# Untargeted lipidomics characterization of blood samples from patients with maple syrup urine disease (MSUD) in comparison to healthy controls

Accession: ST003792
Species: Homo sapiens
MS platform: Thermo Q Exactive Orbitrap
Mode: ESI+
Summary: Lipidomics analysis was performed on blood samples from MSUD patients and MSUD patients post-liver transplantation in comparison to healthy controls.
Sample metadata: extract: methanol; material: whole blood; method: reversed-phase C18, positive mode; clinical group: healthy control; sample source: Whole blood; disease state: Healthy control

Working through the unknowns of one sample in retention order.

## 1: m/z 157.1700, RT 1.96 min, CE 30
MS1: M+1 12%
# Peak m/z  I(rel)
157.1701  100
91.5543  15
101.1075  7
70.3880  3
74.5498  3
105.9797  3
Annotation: The ion is C9H21N2+. A better scan would help confirm this.

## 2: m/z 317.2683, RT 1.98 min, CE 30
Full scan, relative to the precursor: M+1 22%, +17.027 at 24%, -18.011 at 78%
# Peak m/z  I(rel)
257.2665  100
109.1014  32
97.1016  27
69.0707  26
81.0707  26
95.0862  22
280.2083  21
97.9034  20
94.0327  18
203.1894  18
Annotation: Tentative composition C18H37O4+.

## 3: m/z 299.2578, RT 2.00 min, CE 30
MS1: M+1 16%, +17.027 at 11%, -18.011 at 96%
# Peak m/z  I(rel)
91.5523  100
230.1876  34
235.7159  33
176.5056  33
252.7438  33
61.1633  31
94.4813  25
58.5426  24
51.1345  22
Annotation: The ion is C18H35O3+. A better scan would help confirm this. Some main peaks are unassigned, so the spectrum may be mixed.

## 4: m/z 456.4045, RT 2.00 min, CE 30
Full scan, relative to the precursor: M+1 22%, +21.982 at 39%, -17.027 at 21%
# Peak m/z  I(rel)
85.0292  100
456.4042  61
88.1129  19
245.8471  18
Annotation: Tentative composition C27H54NO4+. (p = 0.64).
Fragment ions: 456.4042 = precursor; 88.1129 = C5H14N+; 85.0292 = C4H5O2+

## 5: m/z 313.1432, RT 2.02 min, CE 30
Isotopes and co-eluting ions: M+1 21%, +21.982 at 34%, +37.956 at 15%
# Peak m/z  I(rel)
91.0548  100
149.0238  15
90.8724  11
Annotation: Likely Benzyl butyl phthalate, CCCCOC(=O)c1ccccc1C(=O)OCc1ccccc1 or a close isomer (C19H20O4, [M+H]+). Class: Benzene and substituted derivatives. (p = 0.88).
Ranked candidates for C19H20O4 [M+H]+: Benzyl butyl phthalate, CCCCOC(=O)c1ccccc1C(=O)OCc1ccccc1 0.88; other 0.12
Fragment ions: 149.0238 = C8H5O3+; 91.0548 = C7H7+

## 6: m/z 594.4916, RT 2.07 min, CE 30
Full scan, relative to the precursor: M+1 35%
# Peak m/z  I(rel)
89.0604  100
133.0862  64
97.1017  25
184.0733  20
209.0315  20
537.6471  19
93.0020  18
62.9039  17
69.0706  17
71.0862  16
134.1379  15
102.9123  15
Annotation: Tentatively CCCCCCCCC=CCCCCCCCCOCCOCCOCCOCCOCCOCCOCCO or a related isomer (C32H64O8, [M+NH4]+). A better scan would help confirm this. (p = 0.55).
Ranked candidates for C32H64O8 [M+NH4]+: CCCCCCCCC=CCCCCCCCCOCCOCCOCCOCCOCCOCCOCCO 0.55; other 0.45
Fragment ions: 184.0733 = C9H12O4+•; 97.1017 = C7H13+; 71.0862 = C5H11+; 69.0706 = C5H9+

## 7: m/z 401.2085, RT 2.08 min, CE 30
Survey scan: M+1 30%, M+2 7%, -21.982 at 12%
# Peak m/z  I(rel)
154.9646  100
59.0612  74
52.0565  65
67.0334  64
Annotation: The ion is C22H34KO4+. Another ion of the same compound would help confirm this. Some main peaks are unassigned, so the spectrum may be mixed.

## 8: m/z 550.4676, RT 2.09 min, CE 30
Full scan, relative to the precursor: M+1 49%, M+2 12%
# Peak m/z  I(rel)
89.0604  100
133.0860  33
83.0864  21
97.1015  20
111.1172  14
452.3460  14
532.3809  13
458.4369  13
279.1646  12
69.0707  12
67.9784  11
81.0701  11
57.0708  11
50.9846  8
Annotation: Tentatively CCCCCCCCC=CCCCCCCCCOCCOCCOCCOCCOCCOCCO or a related isomer (C30H60O7, [M+NH4]+). Class: Organooxygen compounds. (p = 0.59).
Ranked candidates for C30H60O7 [M+NH4]+: CCCCCCCCC=CCCCCCCCCOCCOCCOCCOCCOCCOCCO 0.59; other 0.41
Fragment ions: 111.1172 = C8H15+; 97.1015 = C7H13+; 83.0864 = C6H11+; 81.0701 = C6H9+; 69.0707 = C5H9+; 57.0708 = C4H9+

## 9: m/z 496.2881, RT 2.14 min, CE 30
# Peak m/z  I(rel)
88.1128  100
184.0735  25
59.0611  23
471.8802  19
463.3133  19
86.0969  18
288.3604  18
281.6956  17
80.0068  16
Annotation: No formula scored well. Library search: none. The spectrum may be mixed.

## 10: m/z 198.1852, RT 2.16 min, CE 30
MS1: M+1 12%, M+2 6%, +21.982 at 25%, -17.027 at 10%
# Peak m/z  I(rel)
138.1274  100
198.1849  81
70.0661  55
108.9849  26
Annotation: Tentative composition C12H24NO+.

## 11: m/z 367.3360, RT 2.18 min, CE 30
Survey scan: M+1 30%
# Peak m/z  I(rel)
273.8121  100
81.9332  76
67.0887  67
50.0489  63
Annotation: The ion is C27H43+. A better scan would help confirm this. Some main peaks are unassigned, so the spectrum may be mixed.

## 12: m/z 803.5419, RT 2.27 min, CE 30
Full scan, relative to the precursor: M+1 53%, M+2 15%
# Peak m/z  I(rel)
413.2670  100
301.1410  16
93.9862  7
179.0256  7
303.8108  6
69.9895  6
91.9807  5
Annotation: Tentative composition C48H76NaO8+. (p = 0.71).
Fragment ions: 413.2670 = C24H38NaO4+; 301.1410 = C16H22NaO4+

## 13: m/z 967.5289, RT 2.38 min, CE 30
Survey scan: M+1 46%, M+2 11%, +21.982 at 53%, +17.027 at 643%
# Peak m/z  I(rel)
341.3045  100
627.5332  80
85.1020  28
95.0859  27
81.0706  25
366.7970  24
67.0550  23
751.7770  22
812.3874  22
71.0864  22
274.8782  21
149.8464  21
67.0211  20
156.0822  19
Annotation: C47H85O16P2+; most likely C47H84O16P2 as [M+H]+. No structure assigned.

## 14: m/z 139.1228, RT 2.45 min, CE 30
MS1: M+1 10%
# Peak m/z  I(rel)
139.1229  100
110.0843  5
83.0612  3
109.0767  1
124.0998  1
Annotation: C8H15N2+; most likely C8H14N2 as [M+H]+. No structure assigned. (p = 0.81).
Fragment ions: 139.1229 = precursor; 109.0767 = C6H9N2+ (loss of C2H6); 83.0612 = C4H7N2+ (loss of C4H8)

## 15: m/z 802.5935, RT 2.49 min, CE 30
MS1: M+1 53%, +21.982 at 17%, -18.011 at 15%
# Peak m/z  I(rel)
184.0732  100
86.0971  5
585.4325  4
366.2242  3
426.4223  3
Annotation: Probably PC 36:2;O, C44H84NO9P, as [M+H]+. (p = 0.81).
Fragment ions: 184.0732 = C5H15NO4P+; 86.0971 = C5H12N+

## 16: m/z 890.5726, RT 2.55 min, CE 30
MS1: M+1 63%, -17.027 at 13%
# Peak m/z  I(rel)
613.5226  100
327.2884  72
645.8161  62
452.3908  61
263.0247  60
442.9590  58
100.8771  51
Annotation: Tentative composition C46H85NO13P+.

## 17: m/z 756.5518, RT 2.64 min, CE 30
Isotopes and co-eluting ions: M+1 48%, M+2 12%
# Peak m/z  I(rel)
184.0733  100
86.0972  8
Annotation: C42H79NO8P+; most likely C42H78NO8P as [M+H]+. No structure assigned. Class: Glycerophospholipids. (p = 0.93).
Fragment ions: 184.0733 = C5H15NO4P+; 86.0972 = C5H12N+

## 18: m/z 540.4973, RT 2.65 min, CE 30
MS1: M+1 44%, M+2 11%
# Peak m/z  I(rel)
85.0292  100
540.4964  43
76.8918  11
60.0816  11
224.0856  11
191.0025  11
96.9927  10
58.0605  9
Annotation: Tentative composition C33H66NO4+. Class: Fatty Acyls. (p = 0.83).
Fragment ions: 540.4964 = precursor; 96.9927 = C4HO3+; 85.0292 = C4H5O2+; 60.0816 = C3H10N+

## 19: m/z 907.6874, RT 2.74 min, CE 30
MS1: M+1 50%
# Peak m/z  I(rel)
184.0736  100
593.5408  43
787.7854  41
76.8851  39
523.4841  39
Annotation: C52H96N2O8P+; most likely C52H92NO8P as [M+NH4]+. No structure assigned. (p = 0.81).
Fragment ions: 523.4841 = C32H63N2O3+; 184.0736 = C5H15NO4P+
